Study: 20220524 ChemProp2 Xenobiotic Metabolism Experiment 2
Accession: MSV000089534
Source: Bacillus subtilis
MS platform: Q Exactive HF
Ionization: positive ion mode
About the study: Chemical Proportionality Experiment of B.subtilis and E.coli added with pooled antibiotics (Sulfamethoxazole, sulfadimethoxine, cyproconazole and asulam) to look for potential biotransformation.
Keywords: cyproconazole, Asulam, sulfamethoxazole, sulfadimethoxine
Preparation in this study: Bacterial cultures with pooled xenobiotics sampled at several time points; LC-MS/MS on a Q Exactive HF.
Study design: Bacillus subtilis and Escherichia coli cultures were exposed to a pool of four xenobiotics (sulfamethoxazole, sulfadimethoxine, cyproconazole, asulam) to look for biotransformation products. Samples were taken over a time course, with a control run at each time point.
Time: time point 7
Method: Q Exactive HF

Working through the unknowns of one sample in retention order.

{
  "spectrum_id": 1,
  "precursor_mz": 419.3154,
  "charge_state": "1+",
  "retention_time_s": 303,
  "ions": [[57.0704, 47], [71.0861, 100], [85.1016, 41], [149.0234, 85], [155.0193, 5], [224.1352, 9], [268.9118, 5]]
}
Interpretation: C26H43O4+; most likely C26H42O4 as [M+H]+. No structure assigned. Likely class: Benzene and substituted derivatives.
Peaks: 149.0234: C8H5O3+; 85.1016: C6H13+; 71.0861: C5H11+; 57.0704: C4H9+
Ranked candidates for C26H42O4 [M+H]+: Diisononyl phthalate, CC(C)CCCCCCOC(=O)c1ccccc1C(=O)OCCCCCCC(C)C, p=0.30; Bis(3,5,5-trimethylhexyl) phthalate, CC(CCOC(=O)c1ccccc1C(=O)OCCC(C)CC(C)(C)C)CC(C)(C)C, p=0.05; bis(2,4-dimethylheptyl) benzene-1,2-dicarboxylate, CCCC(C)CC(C)COC(=O)c1ccccc1C(=O)OCC(C)CC(C)CCC, p=0.03; other, p=0.62

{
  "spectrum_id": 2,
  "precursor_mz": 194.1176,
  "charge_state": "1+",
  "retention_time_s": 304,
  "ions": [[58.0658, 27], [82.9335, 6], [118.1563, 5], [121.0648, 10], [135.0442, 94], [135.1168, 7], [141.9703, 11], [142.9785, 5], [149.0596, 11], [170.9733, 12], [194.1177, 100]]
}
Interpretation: Tentatively (4-carboxyphenyl)methyl-trimethylazanium, C[N+](C)(C)Cc1ccc(C(=O)O)cc1 (C11H16NO2, [M]+).
Peaks: 194.1177: C11H16NO2+ precursor; 149.0596: C9H9O2+; 135.1168: C10H15+; 135.0442: C8H7O2+; 121.0648: C8H9O+; 58.0658: C3H8N+
Ranked candidates for C11H16NO2 [M]+: (4-carboxyphenyl)methyl-trimethylazanium, C[N+](C)(C)Cc1ccc(C(=O)O)cc1, p=0.54; (3-carboxyphenyl)methyl-trimethylazanium, C[N+](C)(C)Cc1cccc(C(=O)O)c1, p=0.06; other, p=0.40

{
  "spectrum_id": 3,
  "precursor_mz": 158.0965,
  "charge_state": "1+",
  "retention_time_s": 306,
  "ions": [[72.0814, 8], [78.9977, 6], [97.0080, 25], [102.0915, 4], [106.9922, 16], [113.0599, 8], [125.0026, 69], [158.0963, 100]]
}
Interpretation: Ion formula probably C11H12N+. Possibly formed in the source.

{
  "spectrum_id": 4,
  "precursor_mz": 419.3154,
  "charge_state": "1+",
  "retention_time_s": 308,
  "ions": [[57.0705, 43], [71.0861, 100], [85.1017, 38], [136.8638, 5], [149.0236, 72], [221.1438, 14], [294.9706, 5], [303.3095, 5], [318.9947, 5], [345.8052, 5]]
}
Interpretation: C26H43O4+; most likely C26H42O4 as [M+H]+. No structure assigned. Likely class: Benzene and substituted derivatives.
Peaks: 149.0236: C8H5O3+; 85.1017: C6H13+; 71.0861: C5H11+; 57.0705: C4H9+
Ranked candidates for C26H42O4 [M+H]+: Diisononyl phthalate, CC(C)CCCCCCOC(=O)c1ccccc1C(=O)OCCCCCCC(C)C, p=0.30; Bis(3,5,5-trimethylhexyl) phthalate, CC(CCOC(=O)c1ccccc1C(=O)OCCC(C)CC(C)(C)C)CC(C)(C)C, p=0.05; bis(2,4-dimethylheptyl) benzene-1,2-dicarboxylate, CCCC(C)CC(C)COC(=O)c1ccccc1C(=O)OCC(C)CC(C)CCC, p=0.03; other, p=0.62

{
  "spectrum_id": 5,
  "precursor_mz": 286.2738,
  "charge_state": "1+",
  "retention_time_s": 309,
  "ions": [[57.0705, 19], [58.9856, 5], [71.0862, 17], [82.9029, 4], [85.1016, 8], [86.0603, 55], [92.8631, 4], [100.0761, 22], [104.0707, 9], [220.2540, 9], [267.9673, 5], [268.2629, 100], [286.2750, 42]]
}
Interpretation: C17H36NO2+; most likely C17H35NO2 as [M+H]+. No structure assigned.
Peaks: 286.2750: C17H36NO2+ precursor; 268.2629: C17H34NO+; 104.0707: C4H10NO2+; 100.0761: C5H10NO+; 86.0603: C4H8NO+; 85.1016: C6H13+; 71.0862: C5H11+; 57.0705: C4H9+

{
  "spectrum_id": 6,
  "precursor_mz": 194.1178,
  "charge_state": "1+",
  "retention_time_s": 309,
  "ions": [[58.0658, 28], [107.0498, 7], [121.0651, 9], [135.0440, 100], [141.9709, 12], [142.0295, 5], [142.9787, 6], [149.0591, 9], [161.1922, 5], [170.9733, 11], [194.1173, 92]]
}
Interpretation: Tentatively (4-carboxyphenyl)methyl-trimethylazanium, C[N+](C)(C)Cc1ccc(C(=O)O)cc1 (C11H16NO2, [M]+).
Peaks: 194.1173: C11H16NO2+ precursor; 149.0591: C9H9O2+; 135.0440: C8H7O2+; 121.0651: C8H9O+; 107.0498: C7H7O+; 58.0658: C3H8N+
Ranked candidates for C11H16NO2 [M]+: (4-carboxyphenyl)methyl-trimethylazanium, C[N+](C)(C)Cc1ccc(C(=O)O)cc1, p=0.55; (3-carboxyphenyl)methyl-trimethylazanium, C[N+](C)(C)Cc1cccc(C(=O)O)c1, p=0.06; other, p=0.39

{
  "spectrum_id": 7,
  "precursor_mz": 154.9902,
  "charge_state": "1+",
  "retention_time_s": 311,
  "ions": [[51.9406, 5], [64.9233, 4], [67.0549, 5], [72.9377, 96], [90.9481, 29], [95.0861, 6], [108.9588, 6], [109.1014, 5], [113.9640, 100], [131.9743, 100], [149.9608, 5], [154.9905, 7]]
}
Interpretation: Likely inorganic or metal-containing ion.

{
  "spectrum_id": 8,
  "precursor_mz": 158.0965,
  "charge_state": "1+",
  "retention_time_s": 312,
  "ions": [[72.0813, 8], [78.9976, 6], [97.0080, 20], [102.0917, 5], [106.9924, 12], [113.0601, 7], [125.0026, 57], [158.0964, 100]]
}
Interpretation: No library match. No confident formula.

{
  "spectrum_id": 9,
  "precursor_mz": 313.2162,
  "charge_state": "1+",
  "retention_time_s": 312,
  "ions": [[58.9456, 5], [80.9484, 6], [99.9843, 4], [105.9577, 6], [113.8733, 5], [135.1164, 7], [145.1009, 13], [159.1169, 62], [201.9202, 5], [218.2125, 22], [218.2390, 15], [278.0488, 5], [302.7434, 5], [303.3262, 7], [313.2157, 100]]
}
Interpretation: Ion formula C21H29O2+; adduct and structure open. A better scan would help confirm this.
Peaks: 313.2157: C21H29O2+ precursor; 159.1169: C12H15+; 145.1009: C11H13+; 135.1164: C10H15+

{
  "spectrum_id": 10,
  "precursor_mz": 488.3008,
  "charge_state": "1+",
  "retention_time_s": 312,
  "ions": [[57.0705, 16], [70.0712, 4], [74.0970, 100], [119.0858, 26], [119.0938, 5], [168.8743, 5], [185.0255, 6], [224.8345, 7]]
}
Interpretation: Ion formula probably C28H42NO6+. A better scan would help confirm this.
Peaks: 119.0858: C9H11+; 74.0970: C4H12N+; 57.0705: C4H9+

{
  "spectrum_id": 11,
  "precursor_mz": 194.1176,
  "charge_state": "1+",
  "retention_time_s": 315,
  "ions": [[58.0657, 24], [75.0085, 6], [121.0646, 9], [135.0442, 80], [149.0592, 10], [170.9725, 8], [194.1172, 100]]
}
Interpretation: Tentatively (4-carboxyphenyl)methyl-trimethylazanium, C[N+](C)(C)Cc1ccc(C(=O)O)cc1 (C11H16NO2, [M]+).
Peaks: 194.1172: C11H16NO2+ precursor; 149.0592: C9H9O2+; 135.0442: C8H7O2+; 121.0646: C8H9O+; 58.0657: C3H8N+
Ranked candidates for C11H16NO2 [M]+: (4-carboxyphenyl)methyl-trimethylazanium, C[N+](C)(C)Cc1ccc(C(=O)O)cc1, p=0.55; (3-carboxyphenyl)methyl-trimethylazanium, C[N+](C)(C)Cc1cccc(C(=O)O)c1, p=0.06; other, p=0.39

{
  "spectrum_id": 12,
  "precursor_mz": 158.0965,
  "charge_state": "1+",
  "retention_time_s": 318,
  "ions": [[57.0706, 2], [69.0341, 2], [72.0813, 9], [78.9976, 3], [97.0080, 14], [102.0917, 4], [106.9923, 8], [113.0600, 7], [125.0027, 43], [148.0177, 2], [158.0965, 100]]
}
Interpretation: Ion formula probably C11H12N+. Possibly formed in the source.

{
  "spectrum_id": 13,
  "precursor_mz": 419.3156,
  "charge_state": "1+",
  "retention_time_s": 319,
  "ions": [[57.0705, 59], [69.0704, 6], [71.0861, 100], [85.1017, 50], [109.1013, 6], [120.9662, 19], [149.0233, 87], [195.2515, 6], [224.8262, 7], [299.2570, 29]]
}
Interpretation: C26H43O4+; most likely C26H42O4 as [M+H]+. No structure assigned. Likely class: Benzene and substituted derivatives.
Peaks: 149.0233: C8H5O3+; 109.1013: C8H13+; 85.1017: C6H13+; 71.0861: C5H11+; 69.0704: C5H9+; 57.0705: C4H9+
Ranked candidates for C26H42O4 [M+H]+: Diisononyl phthalate, CC(C)CCCCCCOC(=O)c1ccccc1C(=O)OCCCCCCC(C)C, p=0.30; Bis(3,5,5-trimethylhexyl) phthalate, CC(CCOC(=O)c1ccccc1C(=O)OCCC(C)CC(C)(C)C)CC(C)(C)C, p=0.05; bis(2,4-dimethylheptyl) benzene-1,2-dicarboxylate, CCCC(C)CC(C)COC(=O)c1ccccc1C(=O)OCC(C)CC(C)CCC, p=0.03; other, p=0.62

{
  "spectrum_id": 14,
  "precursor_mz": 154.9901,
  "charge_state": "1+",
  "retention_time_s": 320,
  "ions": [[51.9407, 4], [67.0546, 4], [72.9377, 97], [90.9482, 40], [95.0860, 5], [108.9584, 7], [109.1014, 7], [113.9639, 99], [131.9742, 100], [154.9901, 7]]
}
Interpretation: Likely inorganic or metal-containing ion.

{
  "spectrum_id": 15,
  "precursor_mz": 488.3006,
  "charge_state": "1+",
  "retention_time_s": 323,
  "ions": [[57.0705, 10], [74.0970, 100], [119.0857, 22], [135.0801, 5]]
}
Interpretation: Ion formula probably C28H42NO6+. A better scan would help confirm this.
Peaks: 135.0801: C9H11O+; 119.0857: C9H11+; 74.0970: C4H12N+; 57.0705: C4H9+
